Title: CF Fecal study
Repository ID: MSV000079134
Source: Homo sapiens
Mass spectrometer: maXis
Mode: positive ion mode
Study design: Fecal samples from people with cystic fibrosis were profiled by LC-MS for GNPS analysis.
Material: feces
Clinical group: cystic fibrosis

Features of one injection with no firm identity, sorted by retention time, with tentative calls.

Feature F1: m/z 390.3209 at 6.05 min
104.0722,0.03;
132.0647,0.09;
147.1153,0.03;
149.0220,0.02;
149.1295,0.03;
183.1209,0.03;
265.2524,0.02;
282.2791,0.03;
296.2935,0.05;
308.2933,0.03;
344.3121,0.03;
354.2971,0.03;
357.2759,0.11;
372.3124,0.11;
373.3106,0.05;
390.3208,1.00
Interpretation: Best ion formula, uncertain: C21H44NO5+.

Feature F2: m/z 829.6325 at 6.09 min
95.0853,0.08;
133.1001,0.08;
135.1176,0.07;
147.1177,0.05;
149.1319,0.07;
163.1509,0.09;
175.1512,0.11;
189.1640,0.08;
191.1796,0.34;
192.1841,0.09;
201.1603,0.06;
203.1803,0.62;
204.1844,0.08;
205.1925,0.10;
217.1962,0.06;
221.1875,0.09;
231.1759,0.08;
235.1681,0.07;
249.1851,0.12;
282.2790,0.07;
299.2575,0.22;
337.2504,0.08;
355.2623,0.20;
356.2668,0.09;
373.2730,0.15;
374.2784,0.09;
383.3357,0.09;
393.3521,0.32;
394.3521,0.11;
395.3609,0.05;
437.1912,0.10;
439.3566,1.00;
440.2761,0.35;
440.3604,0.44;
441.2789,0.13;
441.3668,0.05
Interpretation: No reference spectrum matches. No confident formula. By mass alone: 149.1319 C11H17+, 135.1176 C10H15+, 95.0853 C7H11+.

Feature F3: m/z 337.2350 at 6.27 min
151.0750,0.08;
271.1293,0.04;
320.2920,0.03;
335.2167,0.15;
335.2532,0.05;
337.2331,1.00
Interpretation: Best ion formula, uncertain: C18H34NaO4+. This scan alone may not settle the call.

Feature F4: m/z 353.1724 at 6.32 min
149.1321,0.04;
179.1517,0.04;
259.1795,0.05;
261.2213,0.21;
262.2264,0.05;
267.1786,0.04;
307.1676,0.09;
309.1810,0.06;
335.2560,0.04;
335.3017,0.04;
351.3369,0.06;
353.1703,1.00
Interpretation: Best ion formula, uncertain: C20H26NaO4+.

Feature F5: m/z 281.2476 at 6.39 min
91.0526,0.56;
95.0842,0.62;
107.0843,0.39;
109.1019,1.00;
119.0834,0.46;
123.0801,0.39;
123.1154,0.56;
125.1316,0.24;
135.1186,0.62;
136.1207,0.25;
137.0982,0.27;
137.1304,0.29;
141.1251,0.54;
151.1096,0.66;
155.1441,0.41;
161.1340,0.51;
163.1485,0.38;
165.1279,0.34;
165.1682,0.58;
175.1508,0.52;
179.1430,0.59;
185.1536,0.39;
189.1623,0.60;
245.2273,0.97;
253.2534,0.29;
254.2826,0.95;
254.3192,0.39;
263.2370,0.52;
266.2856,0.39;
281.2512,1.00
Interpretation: Possibly a dimer of the ion at 141.1251. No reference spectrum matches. No confident formula. Mass differences fit H2O to 263.2370, CO to 253.2534, 2 H2O to 245.2273. By mass alone: 165.1279 C11H17O+, 163.1485 C12H19+, 125.1316 C9H17+, 109.1019 C8H13+.

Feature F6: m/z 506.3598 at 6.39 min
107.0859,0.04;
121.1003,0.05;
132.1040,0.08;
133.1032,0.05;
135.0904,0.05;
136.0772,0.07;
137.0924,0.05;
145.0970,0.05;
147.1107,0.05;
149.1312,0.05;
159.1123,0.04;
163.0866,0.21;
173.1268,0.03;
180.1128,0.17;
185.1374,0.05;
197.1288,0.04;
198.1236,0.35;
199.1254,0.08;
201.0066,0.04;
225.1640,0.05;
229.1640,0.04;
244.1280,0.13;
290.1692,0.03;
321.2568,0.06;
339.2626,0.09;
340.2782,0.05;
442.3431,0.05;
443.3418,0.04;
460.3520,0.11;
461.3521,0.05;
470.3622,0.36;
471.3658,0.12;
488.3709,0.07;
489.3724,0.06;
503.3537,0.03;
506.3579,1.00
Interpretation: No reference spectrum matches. No confident formula. Mass differences fit CH2O2 to 460.3520, CH2O2 + H2O to 442.3431. By mass alone: 145.0970 C6H13N2O2+, 121.1003 C9H13+, 107.0859 C8H11+.

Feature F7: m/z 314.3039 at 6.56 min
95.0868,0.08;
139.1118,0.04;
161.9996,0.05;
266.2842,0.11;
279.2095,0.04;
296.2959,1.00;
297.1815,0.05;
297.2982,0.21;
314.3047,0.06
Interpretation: Ion C19H40NO2+, likely [M+H]+ of C19H39NO2; structure open.
Peak assignments: 139.1118: C9H15O+; 266.2842: C18H36N+ (CH4O2 lost); 296.2959: C19H38NO+ (H2O lost); 314.3047: C19H40NO2+ (precursor)

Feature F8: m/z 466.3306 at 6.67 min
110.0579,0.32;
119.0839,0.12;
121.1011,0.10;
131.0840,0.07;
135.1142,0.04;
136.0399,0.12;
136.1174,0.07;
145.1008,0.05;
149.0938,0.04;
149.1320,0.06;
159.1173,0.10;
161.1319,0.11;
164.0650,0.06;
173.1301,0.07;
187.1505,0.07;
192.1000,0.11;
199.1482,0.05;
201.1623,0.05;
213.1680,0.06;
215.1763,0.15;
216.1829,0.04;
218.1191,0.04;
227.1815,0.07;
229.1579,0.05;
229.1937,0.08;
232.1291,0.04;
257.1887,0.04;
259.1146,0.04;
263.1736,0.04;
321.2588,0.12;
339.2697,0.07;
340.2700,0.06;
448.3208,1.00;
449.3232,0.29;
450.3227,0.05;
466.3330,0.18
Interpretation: Best ion formula, uncertain: C30H44NO3+. This ion alone may not settle the call.
Peak assignments: 121.1011: C9H13+; 136.0399: C7H6NO2+; 145.1008: C11H13+; 149.1320: C11H17+; 159.1173: C12H15+; 161.1319: C12H17+; 199.1482: C15H19+; 229.1579: C16H21O+; 229.1937: C17H25+; 257.1887: C18H25O+; 321.2588: C24H33+; 339.2697: C24H35O+; 448.3208: C30H42NO2+ (H2O lost); 466.3330: C30H44NO3+ (precursor)

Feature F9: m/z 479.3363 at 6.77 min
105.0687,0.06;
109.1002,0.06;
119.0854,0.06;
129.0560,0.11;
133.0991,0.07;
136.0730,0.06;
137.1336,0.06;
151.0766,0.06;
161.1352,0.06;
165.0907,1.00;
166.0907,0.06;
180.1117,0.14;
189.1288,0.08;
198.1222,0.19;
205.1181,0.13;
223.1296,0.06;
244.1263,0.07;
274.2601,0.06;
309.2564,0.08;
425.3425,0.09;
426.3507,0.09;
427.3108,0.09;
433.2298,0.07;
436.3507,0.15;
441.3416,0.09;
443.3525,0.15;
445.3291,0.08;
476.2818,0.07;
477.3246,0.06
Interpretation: Best ion formula, uncertain: C28H47O6+.
Peak assignments: 109.1002: C8H13+; 119.0854: C9H11+; 165.0907: C10H13O2+

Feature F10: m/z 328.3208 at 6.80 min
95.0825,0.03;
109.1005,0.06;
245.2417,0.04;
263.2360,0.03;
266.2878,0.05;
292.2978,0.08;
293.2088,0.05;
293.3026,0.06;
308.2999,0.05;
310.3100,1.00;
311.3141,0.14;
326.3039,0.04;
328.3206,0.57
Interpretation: Ion C20H42NO2+, likely [M+H]+ of C20H41NO2; structure open.
Peak assignments: 109.1005: C8H13+; 310.3100: C20H40NO+ (H2O lost); 328.3206: C20H42NO2+ (precursor)

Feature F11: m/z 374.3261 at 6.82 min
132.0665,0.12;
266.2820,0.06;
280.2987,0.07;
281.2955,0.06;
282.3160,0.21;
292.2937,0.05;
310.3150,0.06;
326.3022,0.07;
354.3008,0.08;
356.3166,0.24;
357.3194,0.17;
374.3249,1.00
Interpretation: Composition C21H44NO4+; not identified further.

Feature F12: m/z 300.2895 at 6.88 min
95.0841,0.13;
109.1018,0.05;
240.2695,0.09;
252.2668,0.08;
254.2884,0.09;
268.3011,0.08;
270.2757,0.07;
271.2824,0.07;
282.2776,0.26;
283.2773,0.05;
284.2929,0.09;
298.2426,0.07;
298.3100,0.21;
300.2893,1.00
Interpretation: Ion C18H38NO2+, likely [M+H]+ of C18H37NO2; structure open.

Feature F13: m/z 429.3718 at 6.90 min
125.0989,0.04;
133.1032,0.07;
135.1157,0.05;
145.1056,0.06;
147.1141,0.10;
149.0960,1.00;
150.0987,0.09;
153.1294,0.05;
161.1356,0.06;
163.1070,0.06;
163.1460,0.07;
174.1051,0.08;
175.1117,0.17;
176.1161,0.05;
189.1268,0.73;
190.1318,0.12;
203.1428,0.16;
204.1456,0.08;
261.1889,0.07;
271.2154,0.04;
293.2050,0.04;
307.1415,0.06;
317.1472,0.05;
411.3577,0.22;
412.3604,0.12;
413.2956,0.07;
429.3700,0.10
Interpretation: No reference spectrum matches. Candidate ion formulas, none certain: C29H49O2+, score 0.78. Under C29H49O2+: fragments: 203.1428 C14H19O+, 189.1268 C13H17O+, 175.1117 C12H15O+, 149.0960 C10H13O+, 135.1157 C10H15+.

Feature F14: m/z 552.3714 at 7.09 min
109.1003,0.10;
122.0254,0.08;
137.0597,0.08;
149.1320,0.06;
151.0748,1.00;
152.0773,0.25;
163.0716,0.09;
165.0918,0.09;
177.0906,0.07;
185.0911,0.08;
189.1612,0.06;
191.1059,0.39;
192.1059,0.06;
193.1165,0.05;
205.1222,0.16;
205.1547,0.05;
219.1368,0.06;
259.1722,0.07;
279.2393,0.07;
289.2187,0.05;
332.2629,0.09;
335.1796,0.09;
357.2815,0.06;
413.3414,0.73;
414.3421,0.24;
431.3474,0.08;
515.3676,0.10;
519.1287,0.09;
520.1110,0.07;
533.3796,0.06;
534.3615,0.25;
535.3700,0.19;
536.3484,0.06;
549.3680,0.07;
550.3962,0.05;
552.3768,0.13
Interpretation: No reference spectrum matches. No confident formula. Mass differences fit H2O to 534.3615. By mass alone: 165.0918 C10H13O2+, 149.1320 C11H17+, 109.1003 C8H13+.

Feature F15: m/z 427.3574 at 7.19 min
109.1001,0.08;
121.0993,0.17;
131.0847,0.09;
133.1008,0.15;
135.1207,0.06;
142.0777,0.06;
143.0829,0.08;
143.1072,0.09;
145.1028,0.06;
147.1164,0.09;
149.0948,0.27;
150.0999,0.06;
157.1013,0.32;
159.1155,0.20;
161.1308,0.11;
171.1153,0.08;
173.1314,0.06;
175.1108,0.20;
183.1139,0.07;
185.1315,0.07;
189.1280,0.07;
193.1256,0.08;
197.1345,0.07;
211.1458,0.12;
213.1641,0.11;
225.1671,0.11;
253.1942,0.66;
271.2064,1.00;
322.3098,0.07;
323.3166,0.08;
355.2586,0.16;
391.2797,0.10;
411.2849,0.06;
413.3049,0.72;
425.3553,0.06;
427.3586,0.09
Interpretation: Best ion formula, uncertain: C29H47O2+. Likely class: Steroids and steroid derivatives.
Peak assignments: 131.0847: C10H11+; 133.1008: C10H13+; 143.1072: C8H15O2+; 147.1164: C11H15+; 157.1013: C12H13+; 173.1314: C13H17+; 175.1108: C12H15O+; 185.1315: C14H17+; 189.1280: C13H17O+; 213.1641: C16H21+; 253.1942: C19H25+; 271.2064: C19H27O+
